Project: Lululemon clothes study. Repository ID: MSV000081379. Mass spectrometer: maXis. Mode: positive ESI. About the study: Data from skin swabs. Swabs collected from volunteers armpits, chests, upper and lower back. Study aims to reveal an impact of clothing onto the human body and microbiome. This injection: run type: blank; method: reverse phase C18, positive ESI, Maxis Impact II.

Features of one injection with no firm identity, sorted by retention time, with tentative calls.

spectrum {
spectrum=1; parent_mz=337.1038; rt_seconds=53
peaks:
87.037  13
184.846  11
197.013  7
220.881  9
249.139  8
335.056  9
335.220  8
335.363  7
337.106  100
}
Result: Ion formula probably C18H18NaO5+. This ion alone may not settle the call.

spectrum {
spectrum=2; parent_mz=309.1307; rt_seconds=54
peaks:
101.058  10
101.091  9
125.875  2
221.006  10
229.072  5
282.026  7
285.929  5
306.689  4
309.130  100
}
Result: Ion formula probably C14H22NaO6+. This ion alone may not settle the call.

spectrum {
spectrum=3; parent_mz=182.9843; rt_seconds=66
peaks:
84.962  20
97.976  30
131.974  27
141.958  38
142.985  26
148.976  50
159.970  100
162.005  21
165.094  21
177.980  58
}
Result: Likely inorganic or metal-containing ion. This scan alone may not settle the call.

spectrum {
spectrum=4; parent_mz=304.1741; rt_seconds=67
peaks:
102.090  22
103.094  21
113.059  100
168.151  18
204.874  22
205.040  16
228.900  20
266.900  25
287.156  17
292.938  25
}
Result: Ion formula probably C14H26NO6+. This scan alone may not settle the call.

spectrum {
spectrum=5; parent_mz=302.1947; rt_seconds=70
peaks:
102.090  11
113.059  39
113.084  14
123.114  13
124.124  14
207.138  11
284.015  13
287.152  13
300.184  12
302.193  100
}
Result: Ion formula probably C15H28NO5+. This scan alone may not settle the call.

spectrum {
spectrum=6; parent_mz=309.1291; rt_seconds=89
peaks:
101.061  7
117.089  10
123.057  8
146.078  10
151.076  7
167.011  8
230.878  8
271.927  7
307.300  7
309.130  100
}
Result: Ion formula probably C14H22NaO6+. This ion alone may not settle the call.

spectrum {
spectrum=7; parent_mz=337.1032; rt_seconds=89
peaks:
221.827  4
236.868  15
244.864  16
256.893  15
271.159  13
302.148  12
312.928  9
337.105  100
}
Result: Ion formula probably C18H18NaO5+. This ion alone may not settle the call.

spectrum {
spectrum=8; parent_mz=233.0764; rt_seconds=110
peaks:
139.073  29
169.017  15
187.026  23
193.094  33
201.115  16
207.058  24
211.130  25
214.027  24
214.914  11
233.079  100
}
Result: Ion formula probably C11H14NaO4+. This ion alone may not settle the call.

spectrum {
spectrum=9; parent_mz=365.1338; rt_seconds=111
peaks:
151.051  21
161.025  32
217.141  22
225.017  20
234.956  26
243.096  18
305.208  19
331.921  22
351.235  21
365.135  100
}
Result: Ion formula probably C20H22NaO5+. This ion alone may not settle the call. Some main peaks are unassigned, so the spectrum may be mixed.

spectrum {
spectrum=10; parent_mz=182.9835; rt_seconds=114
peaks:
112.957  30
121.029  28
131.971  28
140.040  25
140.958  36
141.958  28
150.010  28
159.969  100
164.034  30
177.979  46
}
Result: Likely inorganic or metal-containing ion. This scan alone may not settle the call.

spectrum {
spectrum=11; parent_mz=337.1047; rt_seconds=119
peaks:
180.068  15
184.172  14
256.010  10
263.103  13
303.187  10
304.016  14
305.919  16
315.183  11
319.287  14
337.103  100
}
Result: Ion formula probably C18H18NaO5+. This ion alone may not settle the call.

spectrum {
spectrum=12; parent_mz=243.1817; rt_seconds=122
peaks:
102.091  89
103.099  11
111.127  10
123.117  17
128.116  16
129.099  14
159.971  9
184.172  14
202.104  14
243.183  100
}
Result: By mass alone: 123.117 C9H15+, 103.099 C3H11N4+.

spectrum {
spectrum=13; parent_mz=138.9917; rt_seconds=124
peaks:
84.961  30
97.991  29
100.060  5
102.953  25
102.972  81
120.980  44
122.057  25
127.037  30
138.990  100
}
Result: Probably not a sample metabolite as such: calcium adduct ion, CaCH7O5+.

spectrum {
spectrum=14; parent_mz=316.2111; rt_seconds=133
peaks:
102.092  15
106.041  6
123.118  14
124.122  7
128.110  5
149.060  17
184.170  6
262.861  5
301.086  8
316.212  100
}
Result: The ion is C16H30NO5+. This scan alone may not settle the call.

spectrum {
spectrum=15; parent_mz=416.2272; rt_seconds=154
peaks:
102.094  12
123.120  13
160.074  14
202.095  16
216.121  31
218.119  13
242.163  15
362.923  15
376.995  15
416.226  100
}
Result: The ion is C20H34NO8+. This scan alone may not settle the call.

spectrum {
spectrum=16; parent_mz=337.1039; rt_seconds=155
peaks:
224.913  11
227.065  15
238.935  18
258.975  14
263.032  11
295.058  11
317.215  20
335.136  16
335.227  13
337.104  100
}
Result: Ion formula probably C18H18NaO5+. This ion alone may not settle the call.

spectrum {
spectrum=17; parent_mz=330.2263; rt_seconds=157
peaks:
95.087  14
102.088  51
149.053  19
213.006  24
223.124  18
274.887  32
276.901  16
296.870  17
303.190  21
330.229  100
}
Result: Ion formula probably C17H32NO5+. This scan alone may not settle the call.

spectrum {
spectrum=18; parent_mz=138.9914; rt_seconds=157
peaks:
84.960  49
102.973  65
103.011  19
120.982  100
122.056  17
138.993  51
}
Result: Probably not a sample metabolite as such: calcium adduct ion, CaCH7O5+. This scan alone may not settle the call.

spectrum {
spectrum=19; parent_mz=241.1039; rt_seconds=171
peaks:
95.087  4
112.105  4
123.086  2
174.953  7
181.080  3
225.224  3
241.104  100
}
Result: Ion formula probably C10H18NaO5+. This ion alone may not settle the call.

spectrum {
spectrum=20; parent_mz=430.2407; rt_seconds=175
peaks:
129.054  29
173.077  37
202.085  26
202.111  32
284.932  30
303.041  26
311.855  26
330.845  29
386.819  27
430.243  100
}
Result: Ion formula probably C21H36NO8+. This scan alone may not settle the call. Some main peaks are unassigned, so the spectrum may be mixed.

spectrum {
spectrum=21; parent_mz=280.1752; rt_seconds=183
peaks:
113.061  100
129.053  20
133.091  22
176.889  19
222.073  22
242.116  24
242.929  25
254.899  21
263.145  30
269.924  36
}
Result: Ion formula probably C12H26NO6+. This scan alone may not settle the call. Some main peaks are unassigned, so the spectrum may be mixed.

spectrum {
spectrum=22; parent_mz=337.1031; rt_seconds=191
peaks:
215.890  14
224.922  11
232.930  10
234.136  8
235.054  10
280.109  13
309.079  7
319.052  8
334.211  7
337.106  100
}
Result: Ion formula probably C18H18NaO5+. This ion alone may not settle the call.

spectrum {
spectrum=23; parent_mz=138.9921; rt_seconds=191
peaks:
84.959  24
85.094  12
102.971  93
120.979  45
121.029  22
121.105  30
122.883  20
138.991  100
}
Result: Likely inorganic or metal-containing ion.

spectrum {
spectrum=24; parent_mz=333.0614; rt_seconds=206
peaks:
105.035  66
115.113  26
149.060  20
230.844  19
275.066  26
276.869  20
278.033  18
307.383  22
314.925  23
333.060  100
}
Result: The ion is C12H14N4NaO4S+. This ion alone may not settle the call.

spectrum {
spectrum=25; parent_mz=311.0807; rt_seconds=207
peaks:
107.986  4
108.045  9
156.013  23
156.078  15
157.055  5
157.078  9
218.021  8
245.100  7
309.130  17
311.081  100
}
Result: Tentatively Sulfadimethoxine, COc1cc(NS(=O)(=O)c2ccc(N)cc2)nc(OC)n1 (C12H14N4O4S, [M+H]+). Likely class: Benzene and substituted derivatives.
Possible structures for C12H14N4O4S [M+H]+ (probability): Sulfadimethoxine, COc1cc(NS(=O)(=O)c2ccc(N)cc2)nc(OC)n1 56%; sulphamoprine, COc1cc(OC)nc(NS(=O)(=O)c2ccc(N)cc2)n1 9%; Sulfadoxine, COc1ncnc(NS(=O)(=O)c2ccc(N)cc2)c1OC 7%; something else 28%
Annotated peaks: 311.081 C12H15N4O4S+ precursor; 157.055 C5H9N4S+ (loss of C7H6O4); 156.078 C6H10N3O2+ (loss of C6H5NO2S); 156.013 C6H6NO2S+ (loss of C6H9N3O2); 108.045 C6H6NO+

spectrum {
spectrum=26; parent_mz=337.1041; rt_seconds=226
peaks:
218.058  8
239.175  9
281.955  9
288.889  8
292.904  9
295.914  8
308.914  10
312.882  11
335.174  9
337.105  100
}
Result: The ion is C18H18NaO5+. This ion alone may not settle the call.

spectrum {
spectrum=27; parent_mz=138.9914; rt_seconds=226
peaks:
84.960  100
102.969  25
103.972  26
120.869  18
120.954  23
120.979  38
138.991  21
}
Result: Probably not a sample metabolite as such: calcium adduct ion, CaCH7O5+.

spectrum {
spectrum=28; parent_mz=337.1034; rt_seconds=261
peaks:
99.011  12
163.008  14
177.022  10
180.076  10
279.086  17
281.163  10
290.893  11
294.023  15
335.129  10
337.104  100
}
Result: Ion formula probably C18H18NaO5+. This ion alone may not settle the call.

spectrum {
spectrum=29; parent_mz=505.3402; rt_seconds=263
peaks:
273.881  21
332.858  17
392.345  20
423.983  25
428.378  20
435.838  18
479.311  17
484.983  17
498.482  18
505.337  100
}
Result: Ion formula probably C24H50NaO9+. This ion alone may not settle the call. Some main peaks are unassigned, so the spectrum may be mixed.

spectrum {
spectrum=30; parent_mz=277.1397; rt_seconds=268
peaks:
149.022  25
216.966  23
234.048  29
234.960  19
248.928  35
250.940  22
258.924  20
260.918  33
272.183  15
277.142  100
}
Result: Ion formula probably C14H22NaO4+. This ion alone may not settle the call. Some main peaks are unassigned, so the spectrum may be mixed.
